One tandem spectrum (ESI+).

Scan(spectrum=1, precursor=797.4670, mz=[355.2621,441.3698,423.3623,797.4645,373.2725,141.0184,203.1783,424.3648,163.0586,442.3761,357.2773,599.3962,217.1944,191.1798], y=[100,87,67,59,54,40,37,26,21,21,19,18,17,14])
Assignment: Ion C42H69O14+, likely [M+H]+ of C42H68O14; structure open. Elutes at 317 s.
Peak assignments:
141.0184 C6H5O4+
191.1798 C14H23+
203.1783 C15H23+
217.1944 C16H25+
355.2621 C24H35O2+
357.2773 C24H37O2+
373.2725 C24H37O3+
423.3623 C30H47O+
441.3698 C30H49O2+
797.4645 C42H69O14+ precursor
Candidates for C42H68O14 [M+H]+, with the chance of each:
Soyasaponin III, CC1(C)CC(O)C2(C)CCC3(C)C(=CCC4C5(C)CCC(OC6OC(C(=O)O)C(O)C(O)C6OC6OC(CO)C(O)C(O)C6O)C(C)(CO)C5CCC43C)C2C1: 0.50
CC1(C)CC2C3=CCC4C5(C)CCC(OC6OC(C(=O)O)C(O)C(O)C6OC6OC(CO)C(O)C(O)C6O)C(C)(CO)C5CCC4(C)C3(C)CCC2(C)CC1O: 0.08
CC1(C)CCC2(CO)C(O)CC3(C)C(=CCC4C5(C)CCC(OC6OC(C(=O)O)C(O)C(OC7OC(CO)C(O)C(O)C7O)C6O)C(C)(C)C5CCC43C)C2C1: 0.03
something else: 0.39

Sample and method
Species: Homo sapiens
Mass spectrometer: maXis
Study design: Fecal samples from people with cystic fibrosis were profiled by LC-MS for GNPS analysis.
Sample metadata: clinical group: cystic fibrosis; material: feces
Dataset: CF Fecal study
Tags: cystic fibrosis, fecal
